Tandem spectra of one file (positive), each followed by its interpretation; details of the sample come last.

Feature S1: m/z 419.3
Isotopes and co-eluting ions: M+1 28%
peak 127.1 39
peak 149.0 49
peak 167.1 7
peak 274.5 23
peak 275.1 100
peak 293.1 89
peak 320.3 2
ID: Best ion formula, uncertain: C26H43O4+. The call may need more than this one scan. Eluted at 17.2 min. CE 35.

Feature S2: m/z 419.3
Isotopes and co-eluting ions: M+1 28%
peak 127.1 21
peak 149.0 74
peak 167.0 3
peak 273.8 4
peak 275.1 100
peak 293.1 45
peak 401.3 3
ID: Best ion formula, uncertain: C26H43O4+. The call may need more than this one scan. Eluted at 17.3 min. CE 35.

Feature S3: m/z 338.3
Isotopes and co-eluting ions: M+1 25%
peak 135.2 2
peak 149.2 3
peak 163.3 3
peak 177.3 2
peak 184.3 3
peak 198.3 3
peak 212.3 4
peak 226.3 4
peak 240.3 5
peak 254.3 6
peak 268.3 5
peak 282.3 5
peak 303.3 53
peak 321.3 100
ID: Best ion formula, uncertain: C22H44NO+. The call may need more than this one scan. Eluted at 17.1 min. CE 35.

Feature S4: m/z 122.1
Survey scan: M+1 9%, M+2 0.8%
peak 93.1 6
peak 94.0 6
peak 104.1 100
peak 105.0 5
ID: Best ion formula, uncertain: C8H12N+. The call may need more than this one scan. Eluted at 17.4 min. CE 35.

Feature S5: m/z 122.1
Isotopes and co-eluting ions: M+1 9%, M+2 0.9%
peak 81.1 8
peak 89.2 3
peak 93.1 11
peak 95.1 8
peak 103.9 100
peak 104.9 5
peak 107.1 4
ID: Best ion formula, uncertain: C8H12N+. The call may need more than this one scan. Eluted at 17.3 min. CE 35.

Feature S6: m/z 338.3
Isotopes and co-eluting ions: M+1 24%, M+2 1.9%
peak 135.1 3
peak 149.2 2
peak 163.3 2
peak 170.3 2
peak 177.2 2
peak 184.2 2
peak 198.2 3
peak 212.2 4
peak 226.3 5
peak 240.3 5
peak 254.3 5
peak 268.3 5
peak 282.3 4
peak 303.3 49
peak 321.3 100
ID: Best ion formula, uncertain: C22H44NO+. The call may need more than this one scan. Eluted at 17.0 min. CE 35.

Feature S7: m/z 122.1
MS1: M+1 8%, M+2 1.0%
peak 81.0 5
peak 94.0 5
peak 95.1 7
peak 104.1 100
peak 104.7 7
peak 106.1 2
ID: Best ion formula, uncertain: C8H12N+. The call may need more than this one scan. Eluted at 17.7 min. CE 35.

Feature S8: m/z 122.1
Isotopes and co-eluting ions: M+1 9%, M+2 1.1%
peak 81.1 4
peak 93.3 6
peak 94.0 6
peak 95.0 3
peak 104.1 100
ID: Best ion formula, uncertain: C8H12N+. The call may need more than this one scan. Eluted at 17.2 min. CE 35.

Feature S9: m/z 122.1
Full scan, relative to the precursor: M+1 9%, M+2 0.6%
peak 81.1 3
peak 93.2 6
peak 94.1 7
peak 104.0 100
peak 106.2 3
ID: Best ion formula, uncertain: C8H12N+. The call may need more than this one scan. Eluted at 17.1 min. CE 35.

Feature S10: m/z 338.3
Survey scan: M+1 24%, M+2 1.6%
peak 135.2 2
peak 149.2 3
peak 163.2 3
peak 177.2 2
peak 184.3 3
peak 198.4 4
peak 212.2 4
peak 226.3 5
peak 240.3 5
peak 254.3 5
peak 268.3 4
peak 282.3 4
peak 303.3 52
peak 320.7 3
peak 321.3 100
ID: Best ion formula, uncertain: C22H44NO+. The call may need more than this one scan. Eluted at 17.0 min. CE 35.

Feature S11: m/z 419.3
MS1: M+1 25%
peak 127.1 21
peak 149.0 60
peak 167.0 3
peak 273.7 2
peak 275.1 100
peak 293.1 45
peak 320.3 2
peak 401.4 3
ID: Best ion formula, uncertain: C26H43O4+. The call may need more than this one scan. Eluted at 17.3 min. CE 35.

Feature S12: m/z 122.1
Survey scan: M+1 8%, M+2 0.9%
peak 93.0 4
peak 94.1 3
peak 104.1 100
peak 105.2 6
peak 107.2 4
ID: Best ion formula, uncertain: C8H12N+. The call may need more than this one scan. Eluted at 17.6 min. CE 35.

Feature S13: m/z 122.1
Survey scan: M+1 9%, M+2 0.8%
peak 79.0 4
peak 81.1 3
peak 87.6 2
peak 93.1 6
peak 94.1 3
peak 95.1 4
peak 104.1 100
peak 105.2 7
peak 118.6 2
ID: Best ion formula, uncertain: C8H12N+. The call may need more than this one scan. Eluted at 17.6 min. CE 35.

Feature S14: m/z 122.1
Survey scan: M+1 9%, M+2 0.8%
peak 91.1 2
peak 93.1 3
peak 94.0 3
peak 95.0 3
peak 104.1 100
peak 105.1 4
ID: Best ion formula, uncertain: C8H12N+. The call may need more than this one scan. Eluted at 17.4 min. CE 35.

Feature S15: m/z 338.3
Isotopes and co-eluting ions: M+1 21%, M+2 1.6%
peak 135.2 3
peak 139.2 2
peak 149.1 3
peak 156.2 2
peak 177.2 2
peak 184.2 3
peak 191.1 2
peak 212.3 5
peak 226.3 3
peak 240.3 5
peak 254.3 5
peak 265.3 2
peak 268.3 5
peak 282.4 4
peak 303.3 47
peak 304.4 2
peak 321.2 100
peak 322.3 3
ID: Best ion formula, uncertain: C22H44NO+. The call may need more than this one scan. Eluted at 17.1 min. CE 35.

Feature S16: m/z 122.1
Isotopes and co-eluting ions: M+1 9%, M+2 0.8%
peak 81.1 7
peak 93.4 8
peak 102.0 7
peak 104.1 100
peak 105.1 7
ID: Best ion formula, uncertain: C8H12N+. The call may need more than this one scan. Eluted at 17.8 min. CE 35.

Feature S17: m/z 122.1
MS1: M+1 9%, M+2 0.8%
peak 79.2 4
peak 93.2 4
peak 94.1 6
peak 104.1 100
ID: Best ion formula, uncertain: C8H12N+. The call may need more than this one scan. Eluted at 17.0 min. CE 35.

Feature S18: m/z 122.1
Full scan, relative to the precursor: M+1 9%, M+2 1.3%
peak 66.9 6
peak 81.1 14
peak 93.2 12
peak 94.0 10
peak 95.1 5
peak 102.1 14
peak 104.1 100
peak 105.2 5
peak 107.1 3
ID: Best ion formula, uncertain: C8H12N+. The call may need more than this one scan. Eluted at 17.2 min. CE 35.

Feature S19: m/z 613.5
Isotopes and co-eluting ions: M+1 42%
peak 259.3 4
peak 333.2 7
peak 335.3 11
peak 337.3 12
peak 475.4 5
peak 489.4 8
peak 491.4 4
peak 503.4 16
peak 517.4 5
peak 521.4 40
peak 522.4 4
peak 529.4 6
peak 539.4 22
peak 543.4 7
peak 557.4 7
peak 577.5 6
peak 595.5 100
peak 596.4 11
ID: Best ion formula, uncertain: C39H65O5+. The call may need more than this one scan. Eluted at 17.0 min. CE 35.

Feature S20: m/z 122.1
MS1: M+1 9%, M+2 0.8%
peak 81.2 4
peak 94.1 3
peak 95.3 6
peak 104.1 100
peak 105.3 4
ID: Best ion formula, uncertain: C8H12N+. The call may need more than this one scan. Eluted at 17.1 min. CE 35.

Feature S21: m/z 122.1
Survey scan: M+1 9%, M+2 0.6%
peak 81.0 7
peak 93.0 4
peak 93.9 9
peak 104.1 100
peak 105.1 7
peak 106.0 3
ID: Best ion formula, uncertain: C8H12N+. The call may need more than this one scan. Eluted at 17.0 min. CE 35.

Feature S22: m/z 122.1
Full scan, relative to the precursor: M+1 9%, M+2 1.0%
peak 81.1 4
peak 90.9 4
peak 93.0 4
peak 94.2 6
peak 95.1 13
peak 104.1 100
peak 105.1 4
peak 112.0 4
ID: Best ion formula, uncertain: C8H12N+. The call may need more than this one scan. Eluted at 17.4 min. CE 35.

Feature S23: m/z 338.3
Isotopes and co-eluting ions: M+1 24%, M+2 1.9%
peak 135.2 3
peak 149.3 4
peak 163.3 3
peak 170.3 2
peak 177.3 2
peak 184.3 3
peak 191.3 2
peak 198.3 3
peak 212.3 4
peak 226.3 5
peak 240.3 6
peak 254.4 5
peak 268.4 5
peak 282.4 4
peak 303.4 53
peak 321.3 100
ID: Best ion formula, uncertain: C22H44NO+. The call may need more than this one scan. Eluted at 17.0 min. CE 35.

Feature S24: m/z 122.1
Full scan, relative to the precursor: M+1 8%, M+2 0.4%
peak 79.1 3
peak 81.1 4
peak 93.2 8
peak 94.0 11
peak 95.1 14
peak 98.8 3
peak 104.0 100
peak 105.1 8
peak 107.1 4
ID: Best ion formula, uncertain: C8H12N+. The call may need more than this one scan. Eluted at 17.0 min. CE 35.

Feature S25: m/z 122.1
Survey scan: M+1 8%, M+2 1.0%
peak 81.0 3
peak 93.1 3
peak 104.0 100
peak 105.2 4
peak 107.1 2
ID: Best ion formula, uncertain: C8H12N+. The call may need more than this one scan. Eluted at 17.6 min. CE 35.

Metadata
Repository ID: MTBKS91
